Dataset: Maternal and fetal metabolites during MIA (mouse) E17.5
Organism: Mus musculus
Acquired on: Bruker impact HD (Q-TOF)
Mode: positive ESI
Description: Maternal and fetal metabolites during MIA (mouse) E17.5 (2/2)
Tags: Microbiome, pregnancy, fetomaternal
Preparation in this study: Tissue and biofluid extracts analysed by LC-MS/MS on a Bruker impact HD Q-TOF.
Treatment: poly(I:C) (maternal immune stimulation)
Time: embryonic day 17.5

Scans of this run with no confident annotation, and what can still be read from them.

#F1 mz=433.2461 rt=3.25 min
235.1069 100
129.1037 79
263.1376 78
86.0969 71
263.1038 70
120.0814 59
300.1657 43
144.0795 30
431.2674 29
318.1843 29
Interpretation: By mass alone: 129.1037 C6H13N2O+, 120.0814 C8H10N+, 86.0969 C5H12N+. Often a marker: 120.0814 (phenylalanine immonium), 86.0969 (leucine or isoleucine immonium); isomers are possible. Formula: undetermined. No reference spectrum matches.

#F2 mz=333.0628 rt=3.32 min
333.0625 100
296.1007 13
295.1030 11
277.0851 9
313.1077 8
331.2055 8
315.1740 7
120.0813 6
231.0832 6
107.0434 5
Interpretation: The ion is C12H14N4NaO4S+. Another ion of the same compound would help confirm this.

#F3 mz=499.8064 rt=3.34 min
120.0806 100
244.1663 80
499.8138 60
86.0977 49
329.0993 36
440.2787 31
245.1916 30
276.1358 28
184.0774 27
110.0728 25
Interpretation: By mass alone: 120.0806 C8H10N+, 86.0977 C5H12N+. Often a marker: 120.0806 (phenylalanine immonium), 86.0977 (leucine or isoleucine immonium); isomers are possible. Formula: undetermined. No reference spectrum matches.

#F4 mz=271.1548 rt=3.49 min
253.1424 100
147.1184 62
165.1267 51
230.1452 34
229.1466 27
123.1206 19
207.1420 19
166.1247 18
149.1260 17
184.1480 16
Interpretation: Ion formula probably C14H23O5+. Much of the strong signal is not assigned to this ion.

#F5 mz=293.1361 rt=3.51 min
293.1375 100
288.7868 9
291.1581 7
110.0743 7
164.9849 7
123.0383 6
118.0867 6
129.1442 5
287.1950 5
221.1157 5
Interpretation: The ion is C14H22NaO5+. Another ion of the same compound would help confirm this.

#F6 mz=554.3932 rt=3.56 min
215.1385 100 C10H19N2O3+
554.3914 43 C28H52N5O6+ precursor
227.1754 19 C12H23N2O2+
86.0974 15 C5H12N+
120.0799 14 C8H10N+
536.2393 8
328.2075 7
199.1794 7
340.2555 7 C13H34N5O5+
518.2356 5
Interpretation: Likely formula C28H51N5O6 ([M+H]+, ion C28H52N5O6+). Class: Polypeptides.

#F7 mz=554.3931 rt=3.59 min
215.1376 100
554.3903 46 C28H52N5O6+ precursor
199.1813 23 C11H23N2O+
227.1754 19 C12H23N2O2+
86.0966 12 C5H12N+
328.2188 11 C11H30N5O6+
216.1431 9
229.1500 9
536.2349 8
229.1185 8 C10H17N2O4+
Interpretation: Likely formula C28H51N5O6 ([M+H]+, ion C28H52N5O6+). Class: Polypeptides.

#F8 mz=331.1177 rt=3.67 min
211.0765 100 C14H11O2+
253.0860 81 C16H13O3+ (C2H6O3 lost)
271.0962 72 C16H15O4+ (C2H4O2 lost)
254.0889 20
313.1111 19
149.0598 12 C9H9O2+
212.0796 11
295.0940 11
293.0925 9
314.1145 9
Interpretation: Likely formula C18H18O6 ([M+H]+, ion C18H19O6+). A better scan would help confirm this.

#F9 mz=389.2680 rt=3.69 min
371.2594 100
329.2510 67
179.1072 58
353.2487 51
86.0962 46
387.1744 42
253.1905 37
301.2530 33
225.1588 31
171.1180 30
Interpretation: Precursor loses H2O to 371.2594, 2 H2O to 353.2487. By mass alone: 171.1180 C13H15+, 86.0962 C5H12N+. Often a marker: 86.0962 (leucine or isoleucine immonium); isomers are possible. Formula: undetermined. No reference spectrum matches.

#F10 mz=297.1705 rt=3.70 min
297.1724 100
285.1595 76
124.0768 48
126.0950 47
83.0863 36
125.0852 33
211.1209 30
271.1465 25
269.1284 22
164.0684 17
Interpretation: By mass alone: 124.0768 C7H10NO+, 83.0863 C6H11+. Formula: undetermined. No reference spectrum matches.

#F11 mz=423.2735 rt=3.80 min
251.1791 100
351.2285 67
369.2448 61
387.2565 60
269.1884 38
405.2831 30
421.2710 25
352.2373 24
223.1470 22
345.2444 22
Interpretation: The ion is C24H39O6+.

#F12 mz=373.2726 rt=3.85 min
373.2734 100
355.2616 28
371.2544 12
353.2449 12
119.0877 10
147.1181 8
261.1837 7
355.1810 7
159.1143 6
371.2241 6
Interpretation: Ion formula probably C24H37O3+.

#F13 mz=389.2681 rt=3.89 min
371.2582 100 C24H35O3+ (H2O lost)
353.2450 71 C24H33O2+ (2 H2O lost)
389.2679 42 C24H37O4+ precursor
372.2697 15
335.2402 15 C24H31O+ (3 H2O lost)
354.2498 13
95.0843 8 C7H11+
197.1398 7
387.2498 7
229.1525 5
Interpretation: Ion formula probably C24H37O4+. A better scan would help confirm this.
Candidates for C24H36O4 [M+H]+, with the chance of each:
  3,12-Diketocholanic acid, CC(CCC(=O)O)C1CCC2C3CCC4CC(=O)CCC4(C)C3CC(=O)C12C, p=0.16
  3beta-Hydroxy-11-oxo-5beta-chol-8-en-24-oic Acid, CC(CCC(=O)O)C1CCC2C3=C(C(=O)CC21C)C1(C)CCC(O)CC1CC3, p=0.03
  other, p=0.81

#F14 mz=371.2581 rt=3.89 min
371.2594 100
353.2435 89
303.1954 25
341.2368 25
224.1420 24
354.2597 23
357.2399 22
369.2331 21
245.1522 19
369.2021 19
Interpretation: Ion formula probably C24H35O3+.

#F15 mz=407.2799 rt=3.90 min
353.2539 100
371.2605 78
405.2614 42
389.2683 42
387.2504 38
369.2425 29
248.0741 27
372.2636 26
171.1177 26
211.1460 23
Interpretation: The ion is C24H39O5+.

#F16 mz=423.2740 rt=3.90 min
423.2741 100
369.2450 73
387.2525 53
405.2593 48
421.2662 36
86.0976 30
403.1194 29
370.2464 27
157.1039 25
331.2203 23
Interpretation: Precursor loses 2 H2O to 387.2525, 3 H2O to 369.2450. By mass alone: 86.0976 C5H12N+. Often a marker: 86.0976 (leucine or isoleucine immonium); isomers are possible. Formula: undetermined. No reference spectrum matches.

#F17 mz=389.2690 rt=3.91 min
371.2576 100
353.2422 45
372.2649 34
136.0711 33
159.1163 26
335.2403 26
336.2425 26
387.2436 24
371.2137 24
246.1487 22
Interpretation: Ion formula probably C24H37O4+. Much of the strong signal is not assigned to this ion.

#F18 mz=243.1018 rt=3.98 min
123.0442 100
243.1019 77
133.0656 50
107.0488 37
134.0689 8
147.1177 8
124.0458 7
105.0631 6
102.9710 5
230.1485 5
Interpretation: Tentative formulas, best first: C15H15O3+ 0.81. Assuming C15H15O3+: main product ions: 133.0656 C9H9O+, 123.0442 C7H7O2+, 107.0488 C7H7O+. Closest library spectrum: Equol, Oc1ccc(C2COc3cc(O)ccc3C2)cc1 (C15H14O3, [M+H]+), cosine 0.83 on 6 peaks; too weak to name it.

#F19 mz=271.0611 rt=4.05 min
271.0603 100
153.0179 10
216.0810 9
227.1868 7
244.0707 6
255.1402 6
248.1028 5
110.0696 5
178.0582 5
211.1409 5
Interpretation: Ion formula probably C15H11O5+. A better scan would help confirm this.

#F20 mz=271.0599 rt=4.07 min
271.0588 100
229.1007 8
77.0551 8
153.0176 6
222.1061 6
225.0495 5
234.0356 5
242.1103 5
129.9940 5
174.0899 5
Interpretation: Ion formula probably C15H11O5+. A better scan would help confirm this.

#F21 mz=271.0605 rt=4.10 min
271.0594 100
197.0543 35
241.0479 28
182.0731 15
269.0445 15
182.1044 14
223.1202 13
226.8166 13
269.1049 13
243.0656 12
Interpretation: Ion formula probably C15H11O5+. A better scan would help confirm this.

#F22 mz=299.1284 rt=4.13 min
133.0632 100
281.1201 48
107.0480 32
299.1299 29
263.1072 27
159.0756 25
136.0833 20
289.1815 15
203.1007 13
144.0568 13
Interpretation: The ion is C18H19O4+. Much of the strong signal is not assigned to this ion.

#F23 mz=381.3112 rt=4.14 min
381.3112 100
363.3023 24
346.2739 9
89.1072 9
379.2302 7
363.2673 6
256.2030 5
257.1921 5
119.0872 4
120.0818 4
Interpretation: Ion formula probably C22H41N2O3+.

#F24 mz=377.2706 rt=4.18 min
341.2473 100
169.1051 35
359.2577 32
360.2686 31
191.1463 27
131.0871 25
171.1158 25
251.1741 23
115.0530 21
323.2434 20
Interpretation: Ion formula probably C23H37O4+.

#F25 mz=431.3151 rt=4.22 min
429.2626 100
395.2982 54 C27H39O2+ (2 H2O lost)
413.3044 54 C27H41O3+ (H2O lost)
141.0901 21 C8H13O2+
396.3000 19
95.0860 18 C7H11+
414.3067 18
253.1932 16
431.3142 16 C27H43O4+ precursor
147.1146 12
Interpretation: The ion is C27H43O4+. Class: Steroids and steroid derivatives.

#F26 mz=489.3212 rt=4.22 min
489.3207 100 C29H45O6+ precursor
471.3070 96
453.3003 82 C29H41O4+ (2 H2O lost)
161.1336 71 C12H17+
159.1164 57 C12H15+
425.3054 57 C28H41O3+ (CH2O2 + H2O lost)
133.1033 39
443.3151 38 C28H43O4+ (CH2O2 lost)
407.2922 35 C28H39O2+ (CH6O4 lost)
189.1280 31 C13H17O+
Interpretation: The ion is C29H45O6+.
Candidates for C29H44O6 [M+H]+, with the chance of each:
  CC1(C)CCC2(C(=O)O)CCC3=C(CCC4C3(C)CCC3C4(C)CC(O)C(O)C3(C)C(=O)O)C2C1, p=0.12
  other, p=0.88

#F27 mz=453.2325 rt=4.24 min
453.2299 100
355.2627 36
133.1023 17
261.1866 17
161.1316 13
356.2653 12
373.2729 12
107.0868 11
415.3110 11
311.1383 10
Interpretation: By mass alone: 133.1023 C10H13+, 107.0868 C8H11+. Formula: undetermined. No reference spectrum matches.

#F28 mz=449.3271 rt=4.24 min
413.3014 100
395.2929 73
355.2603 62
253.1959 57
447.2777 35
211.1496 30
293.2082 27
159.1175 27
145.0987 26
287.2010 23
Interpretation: By mass alone: 159.1175 C12H15+. Formula: undetermined. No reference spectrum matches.

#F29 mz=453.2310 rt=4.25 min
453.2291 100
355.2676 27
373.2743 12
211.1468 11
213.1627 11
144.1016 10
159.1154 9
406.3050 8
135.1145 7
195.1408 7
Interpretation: Ion formula probably C24H37O6S+. Another ion of the same compound would help confirm this.

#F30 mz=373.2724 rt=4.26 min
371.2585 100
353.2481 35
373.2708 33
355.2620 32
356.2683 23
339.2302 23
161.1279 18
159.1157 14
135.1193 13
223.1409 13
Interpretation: The ion is C24H37O3+. A better scan would help confirm this.

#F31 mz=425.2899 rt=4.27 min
371.2585 100 C24H35O3+ (3 H2O lost)
389.2686 84 C24H37O4+ (2 H2O lost)
255.2120 32
372.2621 31
353.2461 27 C24H33O2+ (H8O4 lost)
407.2783 26 C24H39O5+ (H2O lost)
253.1980 26
273.2223 17 C19H29O+
213.1618 15
169.0873 14 C9H13O3+
Interpretation: Likely formula C24H40O6 ([M+H]+, ion C24H41O6+). Class: Steroids and steroid derivatives.

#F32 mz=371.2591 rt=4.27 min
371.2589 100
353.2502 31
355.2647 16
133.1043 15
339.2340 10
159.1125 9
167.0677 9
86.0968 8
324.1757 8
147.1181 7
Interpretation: Precursor loses H2O to 353.2502, CH4O to 339.2340. By mass alone: 147.1181 C11H15+, 86.0968 C5H12N+. Often a marker: 86.0968 (leucine or isoleucine immonium); isomers are possible. Formula: undetermined. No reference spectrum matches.

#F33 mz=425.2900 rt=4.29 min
371.2602 100 C24H35O3+ (3 H2O lost)
389.2659 58 C24H37O4+ (2 H2O lost)
253.1979 27
372.2592 26
353.2502 25 C24H33O2+ (H8O4 lost)
255.2100 20
407.2802 19 C24H39O5+ (H2O lost)
283.2459 12
390.2749 12
233.1759 9 C12H25O4+
Interpretation: Likely formula C24H40O6 ([M+H]+, ion C24H41O6+). Class: Steroids and steroid derivatives.

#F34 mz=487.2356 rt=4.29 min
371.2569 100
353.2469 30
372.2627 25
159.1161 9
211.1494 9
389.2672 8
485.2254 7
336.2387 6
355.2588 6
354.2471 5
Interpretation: Ion formula probably C24H39O8S+. A better scan would help confirm this. Much of the strong signal is not assigned to this ion.
